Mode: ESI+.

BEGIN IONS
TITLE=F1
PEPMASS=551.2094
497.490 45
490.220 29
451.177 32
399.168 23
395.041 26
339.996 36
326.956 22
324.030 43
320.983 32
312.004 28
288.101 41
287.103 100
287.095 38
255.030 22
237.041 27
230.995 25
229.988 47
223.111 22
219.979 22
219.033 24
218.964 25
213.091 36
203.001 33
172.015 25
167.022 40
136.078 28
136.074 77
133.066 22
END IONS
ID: [2M+Na]+ of C13H16N2O4; best candidate, uncertain: Phenylacetylglutamine, NC(=O)CCC(NC(=O)Cc1ccccc1)C(=O)O. This ion alone may not settle the call. Retention time: 144 s. Collision energy 15.
Peaks: 213.091 C14H13O2+; 133.066 C9H9O+

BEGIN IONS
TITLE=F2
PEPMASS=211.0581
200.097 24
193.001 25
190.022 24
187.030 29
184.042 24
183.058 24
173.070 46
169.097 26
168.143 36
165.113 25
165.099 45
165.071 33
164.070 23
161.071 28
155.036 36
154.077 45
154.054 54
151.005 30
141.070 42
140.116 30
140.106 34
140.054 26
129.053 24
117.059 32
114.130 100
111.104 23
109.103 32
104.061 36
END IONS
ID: No confident match or formula. Retention time: 126 s. Collision energy 15.

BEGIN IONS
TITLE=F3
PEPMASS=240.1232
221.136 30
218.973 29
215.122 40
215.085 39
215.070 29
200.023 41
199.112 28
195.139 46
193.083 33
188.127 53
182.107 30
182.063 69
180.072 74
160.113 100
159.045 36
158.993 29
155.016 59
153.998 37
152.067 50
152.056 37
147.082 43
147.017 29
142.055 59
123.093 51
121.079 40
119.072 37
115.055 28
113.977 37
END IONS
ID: Best ion formula, uncertain: C12H18NO4+. This ion alone may not settle the call. Much of the strong signal is not assigned to this ion. Retention time: 179 s. Collision energy 15.

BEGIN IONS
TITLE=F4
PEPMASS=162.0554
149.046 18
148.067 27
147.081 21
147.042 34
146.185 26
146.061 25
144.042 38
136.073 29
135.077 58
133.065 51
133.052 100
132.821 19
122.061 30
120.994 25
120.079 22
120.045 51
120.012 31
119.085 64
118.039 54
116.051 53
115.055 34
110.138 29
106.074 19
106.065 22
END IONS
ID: Ion C9H8NO2+, likely [M+H]+ of C9H7NO2; structure open. Much of the strong signal is not assigned to this ion. Retention time: 150 s. Collision energy 15.

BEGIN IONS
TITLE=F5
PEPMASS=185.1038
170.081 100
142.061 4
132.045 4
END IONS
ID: Ion C7H13N4O2+, likely [M+H]+ of C7H12N4O2; structure open. Retention time: 111 s. Collision energy 15.

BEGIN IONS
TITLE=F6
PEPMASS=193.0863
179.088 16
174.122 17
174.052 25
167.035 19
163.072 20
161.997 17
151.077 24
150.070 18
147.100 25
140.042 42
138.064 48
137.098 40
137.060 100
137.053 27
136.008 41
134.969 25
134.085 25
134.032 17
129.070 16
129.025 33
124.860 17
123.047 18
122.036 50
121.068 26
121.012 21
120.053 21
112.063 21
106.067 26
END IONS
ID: Best ion formula, uncertain: C11H13O3+. Much of the strong signal is not assigned to this ion. Retention time: 172 s. Collision energy 15.

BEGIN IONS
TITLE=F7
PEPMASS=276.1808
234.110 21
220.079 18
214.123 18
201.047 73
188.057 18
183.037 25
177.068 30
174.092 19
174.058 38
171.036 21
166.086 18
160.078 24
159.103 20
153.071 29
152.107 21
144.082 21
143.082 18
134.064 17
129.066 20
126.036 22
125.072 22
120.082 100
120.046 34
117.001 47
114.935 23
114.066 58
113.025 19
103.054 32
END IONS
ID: Fragments with one fitting formula: 144.082 C10H10N+, 125.072 C6H9N2O+, 120.082 C8H10N+. Retention time: 122 s. Collision energy 15.

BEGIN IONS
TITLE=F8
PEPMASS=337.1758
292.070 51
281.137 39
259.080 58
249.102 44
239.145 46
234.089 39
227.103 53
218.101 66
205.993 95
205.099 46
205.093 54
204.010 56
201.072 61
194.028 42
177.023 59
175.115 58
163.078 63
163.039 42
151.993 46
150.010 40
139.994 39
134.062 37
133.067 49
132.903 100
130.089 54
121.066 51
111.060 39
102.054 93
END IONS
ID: Best ion formula, uncertain: C17H25N2O5+. This ion alone may not settle the call. Much of the strong signal is not assigned to this ion. Retention time: 164 s. Collision energy 15.

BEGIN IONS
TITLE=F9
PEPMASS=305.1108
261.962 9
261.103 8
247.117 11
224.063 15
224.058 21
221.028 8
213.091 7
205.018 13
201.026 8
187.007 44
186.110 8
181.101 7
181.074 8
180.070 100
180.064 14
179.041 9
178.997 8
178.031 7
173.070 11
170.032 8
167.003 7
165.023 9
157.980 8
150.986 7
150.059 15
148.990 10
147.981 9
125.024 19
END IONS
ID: Precursor loses C5H8O4 to 173.070. Retention time: 178 s. Collision energy 15.

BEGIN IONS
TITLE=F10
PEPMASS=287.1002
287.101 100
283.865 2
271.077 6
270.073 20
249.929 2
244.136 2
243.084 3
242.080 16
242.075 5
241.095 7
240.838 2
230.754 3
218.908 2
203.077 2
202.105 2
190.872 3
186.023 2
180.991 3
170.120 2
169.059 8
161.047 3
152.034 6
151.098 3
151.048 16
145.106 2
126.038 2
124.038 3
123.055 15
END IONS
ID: [M+Na]+ of C13H16N2O4; best candidate, uncertain: Phenylacetylglutamine, NC(=O)CCC(NC(=O)Cc1ccccc1)C(=O)O. Retention time: 137 s. Collision energy 15.
Ranked candidates for C13H16N2O4 [M+Na]+: Phenylacetylglutamine, NC(=O)CCC(NC(=O)Cc1ccccc1)C(=O)O, p=0.61; something else, p=0.39
Peaks: 287.101 precursor; 270.073 C13H13NNaO4+; 242.080 C12H13NNaO3+; 241.095 C12H14N2NaO2+; 169.059 C5H10N2NaO3+; 152.034 C7H6NO3+; 151.048 C5H8N2NaO2+; 124.038 C4H7NNaO2+; 123.055 C6H7N2O+

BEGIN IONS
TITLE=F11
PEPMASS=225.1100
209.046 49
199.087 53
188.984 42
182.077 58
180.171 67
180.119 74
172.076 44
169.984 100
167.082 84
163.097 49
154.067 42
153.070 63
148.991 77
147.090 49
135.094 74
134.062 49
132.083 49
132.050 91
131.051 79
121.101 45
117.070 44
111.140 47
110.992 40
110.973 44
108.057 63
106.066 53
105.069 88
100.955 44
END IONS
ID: Best ion formula, uncertain: C10H18NaO4+. The call may need more than this one scan. Much of the strong signal is not assigned to this ion. Retention time: 145 s. Collision energy 15.

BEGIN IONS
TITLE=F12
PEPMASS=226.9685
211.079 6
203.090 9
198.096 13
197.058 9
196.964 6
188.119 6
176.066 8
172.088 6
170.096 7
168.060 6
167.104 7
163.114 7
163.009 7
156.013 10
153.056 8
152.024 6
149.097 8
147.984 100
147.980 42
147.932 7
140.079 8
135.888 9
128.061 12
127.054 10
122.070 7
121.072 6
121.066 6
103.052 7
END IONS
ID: Not annotated. Retention time: 166 s. Collision energy 15.

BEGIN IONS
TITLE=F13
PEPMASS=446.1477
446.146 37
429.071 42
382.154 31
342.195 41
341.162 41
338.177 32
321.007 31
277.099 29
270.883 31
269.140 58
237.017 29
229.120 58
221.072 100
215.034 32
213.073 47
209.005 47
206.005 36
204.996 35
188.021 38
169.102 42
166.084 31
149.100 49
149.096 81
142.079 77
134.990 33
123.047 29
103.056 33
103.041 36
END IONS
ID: Fragments with one fitting formula: 169.102 C13H13+. Retention time: 184 s. Collision energy 15.

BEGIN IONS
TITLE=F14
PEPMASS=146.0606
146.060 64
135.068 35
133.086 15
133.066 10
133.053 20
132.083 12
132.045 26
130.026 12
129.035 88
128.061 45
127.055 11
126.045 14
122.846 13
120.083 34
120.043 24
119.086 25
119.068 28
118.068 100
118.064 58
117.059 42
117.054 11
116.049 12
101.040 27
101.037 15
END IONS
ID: The ion is C9H8NO+. May be an in-source fragment. Retention time: 120 s. Collision energy 15.

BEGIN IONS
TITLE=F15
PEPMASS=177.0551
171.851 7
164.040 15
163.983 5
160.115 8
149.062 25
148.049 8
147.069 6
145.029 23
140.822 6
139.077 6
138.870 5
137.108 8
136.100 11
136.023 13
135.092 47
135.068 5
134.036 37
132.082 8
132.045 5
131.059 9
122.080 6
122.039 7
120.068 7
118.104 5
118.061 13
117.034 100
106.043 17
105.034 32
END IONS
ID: Best ion formula, uncertain: C10H9O3+. Retention time: 140 s. Collision energy 15.
Peaks: 145.029 C9H5O2+; 117.034 C8H5O+; 105.034 C7H5O+

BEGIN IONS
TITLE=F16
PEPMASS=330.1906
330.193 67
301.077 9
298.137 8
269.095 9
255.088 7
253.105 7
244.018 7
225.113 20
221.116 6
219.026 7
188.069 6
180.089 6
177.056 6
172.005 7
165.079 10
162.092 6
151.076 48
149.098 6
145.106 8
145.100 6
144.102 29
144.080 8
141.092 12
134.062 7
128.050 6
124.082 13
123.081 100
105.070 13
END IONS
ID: A weak lead: CAR 9:2;O2, C16H27NO6, [M+H]+. This scan alone may not settle the call. Retention time: 141 s. Collision energy 15.
Peaks: 330.193 precursor; 253.105 C13H17O5+; 225.113 C12H17O4+; 221.116 C13H17O3+; 162.092 C10H12NO+; 151.076 C9H11O2+; 145.100 C11H13+; 144.102 C7H14NO2+; 144.080 C10H10N+; 141.092 C8H13O2+; 128.050 C9H6N+; 123.081 C8H11O+; 105.070 C8H9+

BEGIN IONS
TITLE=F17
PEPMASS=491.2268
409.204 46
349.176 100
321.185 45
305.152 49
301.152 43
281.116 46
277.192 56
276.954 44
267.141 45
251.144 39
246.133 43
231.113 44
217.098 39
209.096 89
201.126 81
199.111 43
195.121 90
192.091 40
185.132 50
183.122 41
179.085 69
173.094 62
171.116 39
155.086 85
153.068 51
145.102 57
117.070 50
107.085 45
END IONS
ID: Best ion formula, uncertain: C26H35O9+. Retention time: 169 s. Collision energy 15.

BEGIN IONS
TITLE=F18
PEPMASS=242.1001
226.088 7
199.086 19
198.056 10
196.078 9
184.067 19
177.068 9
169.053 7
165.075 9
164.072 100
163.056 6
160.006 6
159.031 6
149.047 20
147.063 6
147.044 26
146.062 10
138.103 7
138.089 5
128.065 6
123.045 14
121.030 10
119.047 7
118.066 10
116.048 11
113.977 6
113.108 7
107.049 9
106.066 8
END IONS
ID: Likely pantothenic acid, CC(C)(CO)C(O)C(=O)NCCC(=O)O (C9H17NO5, [M+Na]+). This ion alone may not settle the call. Retention time: 115 s. Collision energy 15.
Peaks: 164.072 C9H10NO2+; 147.044 C9H7O2+; 138.089 C6H13NNaO+; 123.045 C7H7O2+; 119.047 C6H8NaO+; 118.066 C8H8N+; 107.049 C7H7O+; 106.066 C7H8N+

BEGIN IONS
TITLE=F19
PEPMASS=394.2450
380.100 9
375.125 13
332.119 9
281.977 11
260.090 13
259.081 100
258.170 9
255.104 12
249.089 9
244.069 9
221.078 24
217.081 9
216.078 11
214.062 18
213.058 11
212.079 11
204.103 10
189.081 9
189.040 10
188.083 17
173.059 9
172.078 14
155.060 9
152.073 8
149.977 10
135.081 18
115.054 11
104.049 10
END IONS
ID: Fragments with one fitting formula: 115.054 C9H7+, 104.049 C7H6N+. Retention time: 151 s. Collision energy 15.

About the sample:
Mass spectrometer: Waters SYNAPT G2-S
